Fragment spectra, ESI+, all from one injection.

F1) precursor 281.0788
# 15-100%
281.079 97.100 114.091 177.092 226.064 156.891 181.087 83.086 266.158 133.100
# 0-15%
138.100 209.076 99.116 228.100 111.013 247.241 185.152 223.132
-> Best ion formula, uncertain: C15H14NaO4+. This scan alone may not settle the call. tR 624 s.

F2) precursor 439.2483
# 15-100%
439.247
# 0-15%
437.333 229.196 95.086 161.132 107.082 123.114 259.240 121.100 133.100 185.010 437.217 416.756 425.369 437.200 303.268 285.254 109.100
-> Small ions: 161.132 C12H17+, 95.086 C7H11+. No formula scored well. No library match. tR 635 s.

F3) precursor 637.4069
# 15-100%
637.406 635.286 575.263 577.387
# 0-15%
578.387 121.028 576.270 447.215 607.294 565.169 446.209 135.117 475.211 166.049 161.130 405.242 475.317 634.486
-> Best ion formula, uncertain: C37H58NaO7+. tR 622 s.

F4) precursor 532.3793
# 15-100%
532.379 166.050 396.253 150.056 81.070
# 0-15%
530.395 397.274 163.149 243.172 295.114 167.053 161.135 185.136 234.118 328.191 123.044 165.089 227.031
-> Small ions: 81.070 C6H9+. No formula scored well. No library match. tR 661 s.

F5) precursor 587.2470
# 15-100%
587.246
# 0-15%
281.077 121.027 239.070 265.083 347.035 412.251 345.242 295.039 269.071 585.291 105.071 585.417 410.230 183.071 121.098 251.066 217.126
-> Small ions: 105.071 C8H9+. No formula scored well. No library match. tR 634 s.

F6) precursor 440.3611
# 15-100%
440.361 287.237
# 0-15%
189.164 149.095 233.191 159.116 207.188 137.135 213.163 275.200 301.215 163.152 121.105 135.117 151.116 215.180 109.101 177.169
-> Best ion formula, uncertain: C30H47O2+. The selected precursor is its M+1 isotope peak. tR 659 s.

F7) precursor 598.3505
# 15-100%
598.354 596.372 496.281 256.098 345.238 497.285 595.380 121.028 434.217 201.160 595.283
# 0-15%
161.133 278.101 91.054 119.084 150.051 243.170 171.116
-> Small ions: 171.116 C13H15+, 161.133 C12H17+, 91.054 C7H7+. Often a marker: 91.054 (benzyl or tropylium); isomers are possible. No formula scored well. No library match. tR 631 s.

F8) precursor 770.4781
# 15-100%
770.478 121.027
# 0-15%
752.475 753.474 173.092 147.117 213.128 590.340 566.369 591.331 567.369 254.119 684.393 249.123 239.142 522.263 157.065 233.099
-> Small ions: 147.117 C11H15+. No formula scored well. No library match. tR 655 s.

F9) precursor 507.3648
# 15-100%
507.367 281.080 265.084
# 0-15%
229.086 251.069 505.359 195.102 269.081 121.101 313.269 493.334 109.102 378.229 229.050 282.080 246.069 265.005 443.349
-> Small ions: 121.101 C9H13+, 109.102 C8H13+. No formula scored well. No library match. tR 666 s.

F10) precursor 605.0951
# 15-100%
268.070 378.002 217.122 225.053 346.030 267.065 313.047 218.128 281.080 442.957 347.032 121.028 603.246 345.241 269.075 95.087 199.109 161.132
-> Small ions: 161.132 C12H17+. No formula scored well. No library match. tR 628 s.

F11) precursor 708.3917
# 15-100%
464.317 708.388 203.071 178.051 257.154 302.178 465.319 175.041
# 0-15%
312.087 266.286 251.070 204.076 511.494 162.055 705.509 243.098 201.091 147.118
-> No formula scored well. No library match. tR 662 s.

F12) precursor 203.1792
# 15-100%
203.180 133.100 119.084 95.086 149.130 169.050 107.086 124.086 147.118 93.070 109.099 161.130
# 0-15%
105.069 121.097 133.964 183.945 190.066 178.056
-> Ion formula C15H23+; adduct and structure open. tR 627 s.

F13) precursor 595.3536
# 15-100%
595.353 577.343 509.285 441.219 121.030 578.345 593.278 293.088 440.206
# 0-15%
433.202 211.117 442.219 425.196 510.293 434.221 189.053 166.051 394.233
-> Mass differences fit H2O to 577.343. No formula scored well. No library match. tR 625 s.

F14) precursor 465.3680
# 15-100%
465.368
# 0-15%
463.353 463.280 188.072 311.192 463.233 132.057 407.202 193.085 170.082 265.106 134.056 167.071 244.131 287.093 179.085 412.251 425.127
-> Best ion formula, uncertain: C30H50NaO2+. This ion alone may not settle the call. tR 668 s.

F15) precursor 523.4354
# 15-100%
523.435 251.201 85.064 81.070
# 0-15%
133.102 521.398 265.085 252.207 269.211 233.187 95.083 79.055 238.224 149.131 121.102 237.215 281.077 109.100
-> Small ions: 133.102 C10H13+, 121.102 C9H13+, 81.070 C6H9+, 79.055 C6H7+. No formula scored well. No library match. tR 631 s.

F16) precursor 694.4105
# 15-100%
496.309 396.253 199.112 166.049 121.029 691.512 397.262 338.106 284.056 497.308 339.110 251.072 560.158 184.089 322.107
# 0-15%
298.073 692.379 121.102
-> No formula scored well. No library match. tR 641 s.

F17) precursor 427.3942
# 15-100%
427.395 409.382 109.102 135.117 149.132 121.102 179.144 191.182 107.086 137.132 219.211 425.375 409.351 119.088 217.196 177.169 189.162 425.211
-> C30H51O+; most likely C30H50O as [M+H]+. No structure assigned. tR 630 s.

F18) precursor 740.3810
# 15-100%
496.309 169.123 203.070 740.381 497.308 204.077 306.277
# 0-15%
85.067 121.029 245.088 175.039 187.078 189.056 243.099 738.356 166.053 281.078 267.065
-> Small ions: 169.123 C10H17O2+. No formula scored well. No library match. tR 629 s.

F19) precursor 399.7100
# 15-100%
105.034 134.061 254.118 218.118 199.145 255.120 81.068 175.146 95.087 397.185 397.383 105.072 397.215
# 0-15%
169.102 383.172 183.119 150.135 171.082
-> Small ions: 169.102 C13H13+. No formula scored well. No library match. tR 657 s.

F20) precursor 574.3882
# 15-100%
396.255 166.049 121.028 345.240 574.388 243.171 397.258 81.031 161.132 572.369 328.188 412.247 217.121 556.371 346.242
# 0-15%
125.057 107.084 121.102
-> Small ions: 161.132 C12H17+, 121.102 C9H13+. No formula scored well. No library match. tR 633 s.

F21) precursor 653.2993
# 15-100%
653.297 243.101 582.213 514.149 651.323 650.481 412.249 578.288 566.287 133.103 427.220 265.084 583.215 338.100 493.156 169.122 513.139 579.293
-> Best ion formula, uncertain: C37H41N4O7+. This scan alone may not settle the call. tR 644 s.
Structure candidates for C37H40N4O7 [M+H]+, most likely first: Haplophytine, COc1c(C23CCN(C)C4(CCC(=O)N4c4c(O)cccc42)C3=O)cc2c(c1OC)N(C)C1C=CC34CCCN5CCC21C53OC(=O)C4, p=15%; COc1c(C23CCN(C)C45CCC(=O)N(c6c(O)cccc62)C34O5)cc2c(c1OC)N(C)C1C=CC34CCCN5CCC21C53OC(=O)C4, p=5%; something else, p=80%
Peak assignments: 169.122 C10H17O2+; 243.101 C15H15O3+; 265.084 C15H11N3O2+•; 412.249 C25H34NO4+; 513.139 C27H21N4O7+; 514.149 C27H22N4O7+•; 582.213 C32H30N4O7+•; 653.297 C37H41N4O7+ precursor

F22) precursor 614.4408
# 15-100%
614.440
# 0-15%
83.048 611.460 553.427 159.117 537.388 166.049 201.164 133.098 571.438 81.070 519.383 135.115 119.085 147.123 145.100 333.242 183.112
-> Best ion formula, uncertain: C37H60NO6+. tR 622 s.
Peak assignments: 81.070 C6H9+; 83.048 C5H7O+; 119.085 C9H11+; 159.117 C12H15+; 201.164 C15H21+; 333.242 C21H33O3+; 519.383 C35H51O3+; 553.427 C36H57O4+; 571.438 C36H59O5+; 614.440 C37H60NO6+ precursor

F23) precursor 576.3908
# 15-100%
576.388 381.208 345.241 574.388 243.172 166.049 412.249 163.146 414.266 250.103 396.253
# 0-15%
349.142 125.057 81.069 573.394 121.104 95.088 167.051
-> Best ion formula, uncertain: C33H54NO7+. tR 660 s.

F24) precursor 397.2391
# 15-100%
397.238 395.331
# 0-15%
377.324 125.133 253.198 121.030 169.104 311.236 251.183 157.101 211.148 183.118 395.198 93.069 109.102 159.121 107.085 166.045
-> Small ions: 157.101 C12H13+, 125.133 C9H17+, 109.102 C8H13+, 107.085 C8H11+. No formula scored well. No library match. tR 638 s.

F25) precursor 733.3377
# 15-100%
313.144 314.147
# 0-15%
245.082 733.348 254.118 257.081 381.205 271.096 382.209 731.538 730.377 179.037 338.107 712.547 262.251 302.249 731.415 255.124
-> Best ion formula, uncertain: C45H49O9+. tR 643 s.
Peak assignments: 245.082 C14H13O4+; 257.081 C15H13O4+; 271.096 C16H15O4+; 313.144 C19H21O4+; 381.205 C24H29O4+

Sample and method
Organism or sample type: Citrus sinensis
MS platform: maXis 4G
Preparation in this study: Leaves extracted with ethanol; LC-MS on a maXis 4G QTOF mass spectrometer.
Method: maXis 4G LC-MS
Extract: ethanol
Material: leaf
Study: UCR citrus survivor study orchard samples 2018
Tags: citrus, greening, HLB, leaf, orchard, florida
